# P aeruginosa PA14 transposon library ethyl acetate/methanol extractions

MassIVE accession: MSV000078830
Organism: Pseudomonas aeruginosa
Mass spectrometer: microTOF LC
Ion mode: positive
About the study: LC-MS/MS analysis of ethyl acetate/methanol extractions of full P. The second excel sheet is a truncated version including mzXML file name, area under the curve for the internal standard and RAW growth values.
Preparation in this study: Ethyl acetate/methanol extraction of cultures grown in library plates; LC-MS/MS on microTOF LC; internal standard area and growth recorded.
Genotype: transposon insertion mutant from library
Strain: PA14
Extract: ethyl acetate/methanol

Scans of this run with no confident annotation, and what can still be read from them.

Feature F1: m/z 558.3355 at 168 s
126.054 (4, C6H8NO2+), 166.086 (5, C9H12NO2+), 171.147 (4), 199.152 (5), 229.162 (5), 263.141 (76), 264.142 (10), 296.117 (6), 360.192 (100), 361.200 (18, C21H29O5+)
Call: Likely CC(C)C(N)C(=O)NC(C(=O)N1CCCC1C(=O)N1CCCC1C(=O)NC(Cc1ccccc1)C(=O)O)C(C)C or a close isomer (C29H43N5O6, [M+H]+). Likely class: Polypeptides.
Structure candidates for C29H43N5O6 [M+H]+, most likely first: 0.75 CC(C)C(N)C(=O)NC(C(=O)N1CCCC1C(=O)N1CCCC1C(=O)NC(Cc1ccccc1)C(=O)O)C(C)C; 0.25 something else

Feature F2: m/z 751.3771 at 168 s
136.077 (36, C8H10NO+), 166.086 (39, C9H12NO2+), 169.134 (35, C9H17N2O+), 197.127 (40), 233.126 (52), 261.124 (39, C14H17N2O3+), 263.139 (84, C14H19N2O3+), 326.171 (66), 489.233 (100), 490.235 (53)
Call: Likely CC(C)C(NC(=O)C1CCCN1C(=O)C(N)Cc1ccc(O)cc1)C(=O)NC(CCC(=O)O)C(=O)N1CCCC1C(=O)NC(Cc1ccccc1)C(=O)O or a close isomer (C38H50N6O10, [M+H]+).
Structure candidates for C38H50N6O10 [M+H]+, most likely first: 0.71 CC(C)C(NC(=O)C1CCCN1C(=O)C(N)Cc1ccc(O)cc1)C(=O)NC(CCC(=O)O)C(=O)N1CCCC1C(=O)NC(Cc1ccccc1)C(=O)O; 0.29 something else

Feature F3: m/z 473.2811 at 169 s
70.069 (11), 114.094 (9), 120.082 (12, C8H10N+), 183.146 (13), 215.144 (19, C15H19O+), 217.134 (44, C13H17N2O+), 229.156 (100, C11H21N2O3+), 230.162 (18), 245.126 (16), 263.141 (11)
Call: C25H37N4O5+; most likely C25H36N4O5 as [M+H]+. No structure assigned. Likely class: Polypeptides. A better scan would help confirm this.
Structure candidates for C25H36N4O5 [M+H]+, most likely first: 0.15 CCC(C)C(NC(=O)C1CCCN1C(=O)C(Cc1ccccc1)NC(=O)C1CCCN1)C(=O)O (in silico); 0.03 CC(C)CC(NC(=O)C1CCCN1C(=O)C(Cc1ccccc1)NC(=O)C1CCCN1)C(=O)O (in silico); 0.82 something else

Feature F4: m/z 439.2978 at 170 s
86.101 (9), 98.060 (25, C5H8NO+), 183.149 (60, C10H19N2O+), 184.140 (11), 211.145 (51, C11H19N2O2+), 212.156 (10), 213.127 (11, C15H17O+), 229.156 (100, C11H21N2O3+), 326.207 (78, C16H28N3O4+), 327.212 (35)
Call: Ion formula probably C22H39N4O5+. A better scan would help confirm this.

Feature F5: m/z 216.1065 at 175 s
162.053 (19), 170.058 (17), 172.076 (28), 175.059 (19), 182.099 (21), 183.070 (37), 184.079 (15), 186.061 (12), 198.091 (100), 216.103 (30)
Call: Probably not a sample metabolite as such: calcium adduct ion, CaC12H18N+.

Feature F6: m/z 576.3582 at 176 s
183.150 (58, C10H19N2O+), 184.158 (28), 211.145 (100, C11H19N2O2+), 223.157 (93), 224.159 (27), 227.111 (21), 249.097 (19, C11H13N4O3+), 251.149 (89), 326.208 (40), 327.210 (42)
Call: Ion formula probably C28H46N7O6+. A better scan would help confirm this.
Structure candidates for C28H45N7O6 [M+H]+, most likely first: 0.09 CC(C)CC(NC(=O)C1CCCN1C(=O)C(CC(C)C)NC(=O)C(N)Cc1cnc[nH]1)C(=O)N1CCCC1C(=O)O; 0.04 CC(C)CC(N)C(=O)NC(Cc1cnc[nH]1)C(=O)N1CCCC1C(=O)NC(CC(C)C)C(=O)N1CCCC1C(=O)O (in silico); 0.03 CCC(C)C(NC(=O)C1CCCN1C(=O)C(NC(=O)C(N)Cc1cnc[nH]1)C(C)CC)C(=O)N1CCCC1C(=O)O (in silico); 0.84 something else

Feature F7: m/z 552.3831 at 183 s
70.065 (5, C4H8N+), 183.150 (33, C10H19N2O+), 211.144 (55, C11H19N2O2+), 212.142 (8, C15H18N+), 229.156 (100), 230.161 (9), 244.120 (4), 306.218 (4), 324.235 (13, C15H34NO6+), 421.273 (5)
Call: C28H50N5O6+; most likely C28H49N5O6 as [M+H]+. No structure assigned.
Structure candidates for C28H49N5O6 [M+H]+, most likely first: 0.15 CC(C)CC(N)C(=O)N1CCCC1C(=O)NC(CC(C)C)C(=O)N1CCCC1C(=O)NC(CC(C)C)C(=O)O; 0.03 CCC(C)C(N)C(=O)N1CCCC1C(=O)NC(C(=O)N1CCCC1C(=O)NC(C(=O)O)C(C)CC)C(C)CC (in silico); 0.82 something else

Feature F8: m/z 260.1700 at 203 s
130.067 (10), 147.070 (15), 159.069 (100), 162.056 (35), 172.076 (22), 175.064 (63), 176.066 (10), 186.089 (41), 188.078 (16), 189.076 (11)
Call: Probably not a sample metabolite as such: calcium adduct ion, CaC15H26N+.

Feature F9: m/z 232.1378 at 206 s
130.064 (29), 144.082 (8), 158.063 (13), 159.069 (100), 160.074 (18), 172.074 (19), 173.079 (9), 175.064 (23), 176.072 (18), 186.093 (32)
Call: Probably not a sample metabolite as such: calcium adduct ion, CaC13H22N+. A better scan would help confirm this.

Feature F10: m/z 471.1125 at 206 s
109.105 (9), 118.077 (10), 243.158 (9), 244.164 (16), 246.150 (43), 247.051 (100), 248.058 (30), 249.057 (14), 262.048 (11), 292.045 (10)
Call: Ion formula probably C26H16N4NaO4+. A better scan would help confirm this.

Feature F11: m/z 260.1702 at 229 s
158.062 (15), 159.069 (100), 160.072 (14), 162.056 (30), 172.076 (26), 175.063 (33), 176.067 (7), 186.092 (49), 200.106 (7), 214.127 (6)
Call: Probably not a sample metabolite as such: calcium adduct ion, CaC15H26N+.

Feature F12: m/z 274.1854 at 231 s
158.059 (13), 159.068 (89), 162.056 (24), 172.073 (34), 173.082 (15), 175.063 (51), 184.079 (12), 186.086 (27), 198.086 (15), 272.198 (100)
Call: Probably not a sample metabolite as such: calcium adduct ion, CaC16H28N+.

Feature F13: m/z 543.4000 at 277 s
186.088 (2), 258.146 (2), 270.185 (23, C18H24NO+), 271.191 (5), 272.200 (100, C18H26NO+), 273.209 (16), 284.201 (2), 288.196 (6, C18H26NO2+), 348.983 (2), 395.483 (2)
Call: Ion formula probably C36H51N2O2+.

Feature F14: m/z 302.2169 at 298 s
159.069 (41), 160.070 (4), 162.055 (9, C9H8NO2+), 172.075 (19, C11H10NO+), 175.063 (10), 186.091 (10, C12H12NO+), 188.073 (4, C11H10NO2+), 214.122 (4, C14H16NO+ (loss of C5H12O)), 300.231 (78), 302.213 (100, C19H28NO2+ precursor)
Call: Ion formula probably C19H28NO2+.

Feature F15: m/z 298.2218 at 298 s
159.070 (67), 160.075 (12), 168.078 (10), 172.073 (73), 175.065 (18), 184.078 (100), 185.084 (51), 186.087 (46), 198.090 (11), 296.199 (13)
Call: C20H28NO+; most likely C20H27NO as [M+H]+. No structure assigned.

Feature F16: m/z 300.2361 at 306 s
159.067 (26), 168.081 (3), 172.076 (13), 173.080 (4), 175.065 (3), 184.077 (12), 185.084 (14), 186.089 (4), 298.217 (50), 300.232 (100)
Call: Ion formula probably C20H30NO+. A better scan would help confirm this.

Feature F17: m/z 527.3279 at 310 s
169.054 (9), 187.059 (12), 211.129 (94, C10H20NaO3+), 305.130 (10), 357.192 (94), 358.185 (10), 359.193 (9), 381.261 (100, C20H38NaO5+), 382.264 (19), 409.178 (8)
Call: Likely Rha-C10-C10, CCCCCCCC(CC(=O)O)OC(=O)CC(CCCCCCC)OC1OC(C)C(O)C(O)C1O or a close isomer (C26H48O9, [M+Na]+). Likely class: Fatty Acyls.
Structure candidates for C26H48O9 [M+Na]+, most likely first: 0.77 Rha-C10-C10, CCCCCCCC(CC(=O)O)OC(=O)CC(CCCCCCC)OC1OC(C)C(O)C(O)C1O; 0.23 something else

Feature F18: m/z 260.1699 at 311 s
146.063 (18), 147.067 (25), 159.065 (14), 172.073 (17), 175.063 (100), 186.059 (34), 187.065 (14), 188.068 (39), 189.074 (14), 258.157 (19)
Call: Probably not a sample metabolite as such: calcium adduct ion, CaC15H26N+. A better scan would help confirm this.

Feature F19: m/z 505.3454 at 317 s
97.067 (5, C6H9O+), 109.105 (6), 111.118 (6, C8H15+), 135.119 (25), 136.116 (5), 153.129 (100, C10H17O+), 154.132 (11), 171.139 (49, C10H19O2+), 172.143 (5), 189.147 (4)
Call: Likely Rha-C10-C10, CCCCCCCC(CC(=O)O)OC(=O)CC(CCCCCCC)OC1OC(C)C(O)C(O)C1O or a close isomer (C26H48O9, [M+H]+). Likely class: Fatty Acyls.
Structure candidates for C26H48O9 [M+H]+, most likely first: 0.80 Rha-C10-C10, CCCCCCCC(CC(=O)O)OC(=O)CC(CCCCCCC)OC1OC(C)C(O)C(O)C1O; 0.20 something else

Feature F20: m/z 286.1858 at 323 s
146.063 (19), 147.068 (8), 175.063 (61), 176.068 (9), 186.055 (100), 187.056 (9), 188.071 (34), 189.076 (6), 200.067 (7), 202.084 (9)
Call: Probably not a sample metabolite as such: calcium adduct ion, CaC15H29NNa+.

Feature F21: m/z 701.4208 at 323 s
187.056 (19), 211.131 (30), 315.105 (69), 316.110 (18), 333.120 (22, C14H21O9+), 409.291 (100), 410.290 (22), 503.239 (42), 555.348 (33, C28H52NaO9+), 556.342 (28)
Call: C34H62NaO13+; most likely C34H62O13 as [M+Na]+. No structure assigned. Likely class: Fatty Acyls.
Structure candidates for C34H62O13 [M+Na]+, most likely first: 0.30 CCCCCCCCCC(CC(=O)O)OC(=O)CC(CCCCCCC)OC1OC(C)C(O)C(O)C1OC1OC(C)C(O)C(O)C1O; 0.70 something else

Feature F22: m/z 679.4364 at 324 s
129.057 (25), 153.128 (100, C10H17O+), 163.147 (47, C12H19+), 167.141 (24, C11H19O+), 171.139 (66, C10H19O2+), 181.158 (87, C12H21O+), 185.153 (39, C11H21O2+), 189.150 (20, C10H21O3+), 199.170 (69, C12H23O2+), 293.121 (29, C12H21O8+)
Call: [M+H]+ of C34H62O13; a weak lead is CCCCCCCCCC(CC(=O)O)OC(=O)CC(CCCCCCC)OC1OC(C)C(O)C(O)C1OC1OC(C)C(O)C(O)C1O or something close to it. Likely class: Fatty Acyls.
Structure candidates for C34H62O13 [M+H]+, most likely first: 0.16 CCCCCCCCCC(CC(=O)O)OC(=O)CC(CCCCCCC)OC1OC(C)C(O)C(O)C1OC1OC(C)C(O)C(O)C1O; 0.14 CCCCCCCCCC(CC(=O)OC(CCCCCCC)CC(=O)O)OC1OC(C)C(O)C(O)C1OC1OC(C)C(O)C(O)C1O; 0.04 CCCCCCCCCC(CC(=O)O)OC(=O)CC(CCCCCCC)OC1OC(C)C(O)C(OC2OC(C)C(O)C(O)C2O)C1O; 0.66 something else

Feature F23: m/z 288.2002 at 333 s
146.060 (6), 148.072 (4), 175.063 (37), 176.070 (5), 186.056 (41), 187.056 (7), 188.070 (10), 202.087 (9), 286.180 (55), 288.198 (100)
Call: Probably not a sample metabolite as such: calcium adduct ion, CaC17H30N+.

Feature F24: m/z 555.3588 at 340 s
169.048 (14), 211.132 (59), 239.159 (46), 357.188 (100), 358.196 (18), 371.194 (15), 385.218 (54), 386.216 (26), 409.292 (79, C22H42NaO5+), 410.297 (26)
Call: [M+Na]+ of C28H52O9; a weak lead is CCCCCCCCCC(CC(=O)O)OC(=O)CC(CCCCCCC)OC1OC(C)C(O)C(O)C1O or something close to it. Likely class: Fatty Acyls.
Structure candidates for C28H52O9 [M+Na]+, most likely first: 0.41 CCCCCCCCCC(CC(=O)O)OC(=O)CC(CCCCCCC)OC1OC(C)C(O)C(O)C1O; 0.14 CCCCCCCCCC(CC(=O)OC(CCCCCCC)CC(=O)O)OC1OC(C)C(O)C(O)C1O; 0.45 something else

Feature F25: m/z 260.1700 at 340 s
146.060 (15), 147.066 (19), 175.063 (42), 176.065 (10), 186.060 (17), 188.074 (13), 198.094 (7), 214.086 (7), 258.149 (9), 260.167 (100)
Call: Probably not a sample metabolite as such: calcium adduct ion, CaC15H26N+. A better scan would help confirm this.

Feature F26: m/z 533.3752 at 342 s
83.086 (15, C6H11+), 135.119 (30), 153.127 (100, C10H17O+), 163.150 (94, C12H19+), 171.138 (47, C10H19O2+), 181.159 (93, C12H21O+), 185.157 (12), 199.171 (49, C12H23O2+), 200.173 (15), 531.389 (25)
Call: [M+H]+ of C28H52O9; a weak lead is CCCCCCCCCC(CC(=O)OC(CCCCCCC)CC(=O)O)OC1OC(C)C(O)C(O)C1O or something close to it. Likely class: Fatty Acyls.
Structure candidates for C28H52O9 [M+H]+, most likely first: 0.26 CCCCCCCCCC(CC(=O)OC(CCCCCCC)CC(=O)O)OC1OC(C)C(O)C(O)C1O; 0.18 CCCCCCCCCC(CC(=O)O)OC(=O)CC(CCCCCCC)OC1OC(C)C(O)C(O)C1O; 0.56 something else

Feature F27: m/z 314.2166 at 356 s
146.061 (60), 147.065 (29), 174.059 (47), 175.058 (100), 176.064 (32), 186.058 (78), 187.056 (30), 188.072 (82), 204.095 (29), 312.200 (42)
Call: Reads as metal adduct ion. A better scan would help confirm this.

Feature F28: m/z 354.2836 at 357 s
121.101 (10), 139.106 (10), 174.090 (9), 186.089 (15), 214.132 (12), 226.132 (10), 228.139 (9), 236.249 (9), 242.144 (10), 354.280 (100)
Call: Ion formula probably C24H36NO+. A better scan would help confirm this.

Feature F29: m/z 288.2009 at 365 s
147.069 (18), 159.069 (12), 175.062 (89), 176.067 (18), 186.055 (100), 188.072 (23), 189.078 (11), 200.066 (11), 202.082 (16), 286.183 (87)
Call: Probably not a sample metabolite as such: calcium adduct ion, CaC17H30N+.

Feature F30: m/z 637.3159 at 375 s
147.115 (12, C11H15+), 239.053 (11), 337.027 (63), 338.020 (10), 393.089 (35, C15H23O8P2+), 394.079 (15), 469.118 (13, C21H27O8P2+), 525.180 (68, C25H35O8P2+), 581.239 (100, C29H43O8P2+ (loss of C4H8)), 582.239 (47)
Call: Ion formula probably C33H51O8P2+.
Structure candidates for C33H50O8P2 [M+H]+, most likely first: 0.47 CC(C)(C)c1ccc(OP2(=O)OCC3(CO2)COP(=O)(Oc2ccc(C(C)(C)C)cc2C(C)(C)C)OC3)c(C(C)(C)C)c1; 0.53 something else

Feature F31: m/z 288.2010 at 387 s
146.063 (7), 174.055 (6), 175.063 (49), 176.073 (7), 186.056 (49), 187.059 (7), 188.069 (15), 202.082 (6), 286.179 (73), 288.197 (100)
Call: Probably not a sample metabolite as such: calcium adduct ion, CaC17H30N+.

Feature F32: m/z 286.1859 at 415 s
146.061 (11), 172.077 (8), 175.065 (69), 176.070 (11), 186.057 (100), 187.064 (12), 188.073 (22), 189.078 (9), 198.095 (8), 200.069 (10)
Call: Probably not a sample metabolite as such: calcium adduct ion, CaC17H28N+.

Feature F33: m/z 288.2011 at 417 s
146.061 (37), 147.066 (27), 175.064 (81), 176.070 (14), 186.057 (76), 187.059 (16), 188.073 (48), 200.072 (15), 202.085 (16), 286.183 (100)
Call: Probably not a sample metabolite as such: calcium adduct ion, CaC17H30N+.

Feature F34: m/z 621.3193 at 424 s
147.028 (11), 223.056 (51), 241.198 (11), 271.205 (36, C19H27O+), 279.119 (92), 335.181 (20), 397.055 (13), 453.127 (51, C21H27O7P2+), 509.185 (100, C25H35O7P2+), 565.240 (10)
Call: Ion formula probably C33H51O7P2+. A better scan would help confirm this.
